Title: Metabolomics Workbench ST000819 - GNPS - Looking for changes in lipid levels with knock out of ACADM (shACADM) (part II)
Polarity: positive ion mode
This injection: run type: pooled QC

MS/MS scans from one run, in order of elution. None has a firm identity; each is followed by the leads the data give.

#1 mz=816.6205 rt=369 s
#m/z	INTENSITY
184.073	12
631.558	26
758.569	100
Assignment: Tentative composition C44H87N3O8P+. Another ion of the same compound would help confirm this. Estimated probability 0.72.
Peak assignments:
m/z 184.073 C5H15NO4P+
m/z 758.569 C42H81NO8P+ (C2H6N2 lost)

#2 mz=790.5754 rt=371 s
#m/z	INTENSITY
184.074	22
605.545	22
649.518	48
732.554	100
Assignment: Tentative composition C46H81NO7P+. This scan alone may not settle the call.

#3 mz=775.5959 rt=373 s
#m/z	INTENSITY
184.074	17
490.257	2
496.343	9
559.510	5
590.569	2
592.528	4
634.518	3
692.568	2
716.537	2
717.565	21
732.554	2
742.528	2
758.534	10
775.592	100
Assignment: Likely the lipid PC 34:2 (C42H80NO8P, [M+NH4]+). Estimated probability 0.88.
Peak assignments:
m/z 184.074 C5H15NO4P+
m/z 496.343 C24H51NO7P+
m/z 559.510 C37H67O3+
m/z 592.528 C37H70NO4+
m/z 634.518 C35H73NO6P+
m/z 732.554 C40H79NO8P+ (C2H5N lost)
m/z 775.592 precursor

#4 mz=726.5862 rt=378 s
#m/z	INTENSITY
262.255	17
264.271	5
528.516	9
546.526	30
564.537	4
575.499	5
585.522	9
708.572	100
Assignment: Ion formula C42H80NO8+; adduct and structure open. This scan alone may not settle the call.

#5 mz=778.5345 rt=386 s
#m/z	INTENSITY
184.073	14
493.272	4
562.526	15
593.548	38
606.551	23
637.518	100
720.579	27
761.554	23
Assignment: Ion formula C44H77NO8P+; adduct and structure open.

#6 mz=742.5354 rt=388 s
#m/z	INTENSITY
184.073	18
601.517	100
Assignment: Tentative composition C41H77NO8P+. Class: Glycerophospholipids. Estimated probability 0.83.
Peak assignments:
m/z 184.073 C5H15NO4P+
m/z 601.517 C39H69O4+

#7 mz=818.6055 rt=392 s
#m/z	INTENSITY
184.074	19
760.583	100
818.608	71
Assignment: Tentative composition C48H85NO7P+. This scan alone may not settle the call.

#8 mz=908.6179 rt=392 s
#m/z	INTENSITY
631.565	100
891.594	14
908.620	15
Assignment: Ion C47H91NO13P+, likely [M+NH4]+ of C47H87O13P; structure open. Class: Glycerophospholipids. Estimated probability 0.72.
Peak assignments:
m/z 631.565 C41H75O4+
m/z 891.594 C47H88O13P+ (NH3 lost)
m/z 908.620 precursor

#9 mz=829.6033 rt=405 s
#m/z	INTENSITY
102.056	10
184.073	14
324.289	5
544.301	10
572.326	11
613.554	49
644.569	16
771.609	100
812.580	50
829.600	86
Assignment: Neutral losses: NH3 to 812.580. By mass alone: 102.056 C4H8NO2+.

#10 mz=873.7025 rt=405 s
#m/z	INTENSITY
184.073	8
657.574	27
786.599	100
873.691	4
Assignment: Tentative composition C49H98N2O8P+.
Peak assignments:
m/z 184.073 C5H15NO4P+
m/z 786.599 C44H85NO8P+ (C5H13N lost)

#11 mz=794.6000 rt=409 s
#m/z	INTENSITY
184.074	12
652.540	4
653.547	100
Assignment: Likely the lipid PC O-38:5 (C46H84NO7P, [M+H]+). This scan alone may not settle the call. Estimated probability 0.74.
Peak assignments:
m/z 184.074 C5H15NO4P+

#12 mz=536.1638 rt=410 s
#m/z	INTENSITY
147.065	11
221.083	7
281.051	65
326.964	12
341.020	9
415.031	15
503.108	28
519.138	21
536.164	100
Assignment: Reads as siloxane background ion. Estimated probability 0.95.

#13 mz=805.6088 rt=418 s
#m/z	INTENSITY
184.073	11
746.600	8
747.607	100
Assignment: Tentative composition C48H86O7P+. Another ion of the same compound would help confirm this. Estimated probability 0.63.
Peak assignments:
m/z 184.073 C9H12O4+•
m/z 747.607 C46H84O5P+ (C2H2O2 lost)

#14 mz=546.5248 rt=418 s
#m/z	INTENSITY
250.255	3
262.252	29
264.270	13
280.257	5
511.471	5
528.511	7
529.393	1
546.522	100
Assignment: Tentative composition C36H68NO2+. This scan alone may not settle the call. Estimated probability 0.87.
Peak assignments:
m/z 262.252 C18H32N+
m/z 264.270 C18H34N+
m/z 546.522 precursor

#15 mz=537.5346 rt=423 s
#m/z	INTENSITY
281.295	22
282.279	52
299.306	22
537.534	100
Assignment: [M+H]+ of C34H68N2O2; probably N-[2-(hexadecanoylamino)ethyl]hexadecanamide, CCCCCCCCCCCCCCCC(=O)NCCNC(=O)CCCCCCCCCCCCCCC or a near isomer. Class: Fatty Acyls. Estimated probability 0.73.
Peak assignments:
m/z 281.295 C18H37N2+
m/z 282.279 C18H36NO+
m/z 299.306 C18H39N2O+
m/z 537.534 precursor
Chance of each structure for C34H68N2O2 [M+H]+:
N-[2-(hexadecanoylamino)ethyl]hexadecanamide, CCCCCCCCCCCCCCCC(=O)NCCNC(=O)CCCCCCCCCCCCCCC, p=73%
2-hexyl-N-[2-(2-hexyldecanoylamino)ethyl]decanamide, CCCCCCCCC(CCCCCC)C(=O)NCCNC(=O)C(CCCCCC)CCCCCCCC, p=4%
none of these, p=23%

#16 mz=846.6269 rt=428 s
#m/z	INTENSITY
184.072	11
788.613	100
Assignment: Likely the lipid PS 40:1 (C46H88NO10P, [M+H]+). Estimated probability 0.81.
Peak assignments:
m/z 184.072 C5H15NO4P+
m/z 788.613 C44H87NO8P+ (C2H2O2 lost)

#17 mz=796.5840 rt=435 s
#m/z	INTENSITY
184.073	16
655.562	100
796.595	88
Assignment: Tentative composition C45H83NO8P+. The call may need more than this one scan.

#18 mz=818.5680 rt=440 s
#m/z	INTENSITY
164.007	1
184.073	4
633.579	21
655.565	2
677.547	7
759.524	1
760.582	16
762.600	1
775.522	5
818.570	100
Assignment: Tentative composition C45H82NNaO8P+. Class: Glycerophospholipids. Estimated probability 0.86.
Peak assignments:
m/z 677.547 C43H74NaO4+
m/z 775.522 C43H77NaO8P+ (C2H5N lost)
m/z 818.570 precursor

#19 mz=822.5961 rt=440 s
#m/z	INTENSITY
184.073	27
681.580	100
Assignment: Ion formula C47H85NO8P+; adduct and structure open.

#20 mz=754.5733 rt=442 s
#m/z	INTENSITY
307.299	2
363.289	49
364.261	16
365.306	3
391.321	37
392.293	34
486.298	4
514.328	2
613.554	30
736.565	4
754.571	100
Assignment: A weak lead: PE O-38:4, C43H80NO7P, [M+H]+. Estimated probability 0.58.
Peak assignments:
m/z 307.299 C21H39O+
m/z 363.289 C23H39O3+
m/z 364.261 C18H39NO4P+
m/z 365.306 C23H41O3+
m/z 391.321 C25H43O3+
m/z 392.293 C20H43NO4P+
m/z 486.298 C25H45NO6P+
m/z 514.328 C27H49NO6P+
m/z 613.554 C41H73O3+
m/z 736.565 C43H79NO6P+ (H2O lost)
m/z 754.571 precursor

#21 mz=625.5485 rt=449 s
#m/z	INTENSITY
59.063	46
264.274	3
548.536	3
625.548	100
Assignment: Tentative composition C37H73N2O5+. Another ion of the same compound would help confirm this.

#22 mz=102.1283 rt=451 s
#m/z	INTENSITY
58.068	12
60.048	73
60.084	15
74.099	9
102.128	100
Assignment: Tentative composition C6H16N+.

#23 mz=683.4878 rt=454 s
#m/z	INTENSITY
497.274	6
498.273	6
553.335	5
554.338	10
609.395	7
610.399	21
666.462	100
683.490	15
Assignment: Neutral losses: NH3 to 666.462. Ranked ion formulas (unconfirmed): C43H63N4O3+ (77% of fragment height).

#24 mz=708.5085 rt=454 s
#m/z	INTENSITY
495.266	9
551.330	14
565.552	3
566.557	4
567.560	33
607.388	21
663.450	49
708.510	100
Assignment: Neutral losses: C2H7N to 663.450. Ranked ion formulas (unconfirmed): C37H76NO7P2+ (84% of fragment height).

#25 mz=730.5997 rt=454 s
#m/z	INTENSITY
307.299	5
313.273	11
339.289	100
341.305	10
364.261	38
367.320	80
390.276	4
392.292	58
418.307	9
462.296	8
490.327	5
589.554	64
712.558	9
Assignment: Ranked ion formulas (unconfirmed): C45H80NO6+ (92% of fragment height).

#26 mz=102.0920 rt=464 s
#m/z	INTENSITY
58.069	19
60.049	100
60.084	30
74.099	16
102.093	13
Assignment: Tentative composition C5H12NO+.

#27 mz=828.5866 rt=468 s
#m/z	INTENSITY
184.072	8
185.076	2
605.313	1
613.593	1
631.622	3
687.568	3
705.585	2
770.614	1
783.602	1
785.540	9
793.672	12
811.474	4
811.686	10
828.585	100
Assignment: Tentative composition C47H84NNaO7P+. Another ion of the same compound would help confirm this.

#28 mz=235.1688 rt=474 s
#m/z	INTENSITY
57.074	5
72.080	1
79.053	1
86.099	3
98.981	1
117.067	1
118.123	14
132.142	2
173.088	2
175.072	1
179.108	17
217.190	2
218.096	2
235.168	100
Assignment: Ion formula C15H23O2+; adduct and structure open. This scan alone may not settle the call.

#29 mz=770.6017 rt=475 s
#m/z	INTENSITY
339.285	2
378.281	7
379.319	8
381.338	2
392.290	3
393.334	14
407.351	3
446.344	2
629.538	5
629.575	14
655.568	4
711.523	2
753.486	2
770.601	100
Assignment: Ion formula C44H85NO7P+; adduct and structure open. Class: Glycerophospholipids. This scan alone may not settle the call. Estimated probability 0.90.
Peak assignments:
m/z 378.281 C26H36NO+
m/z 379.319 C24H43O3+
m/z 381.338 C24H45O3+
m/z 392.290 C24H40O4+•
m/z 407.351 C26H47O3+
m/z 655.568 C43H75O4+
m/z 770.601 precursor
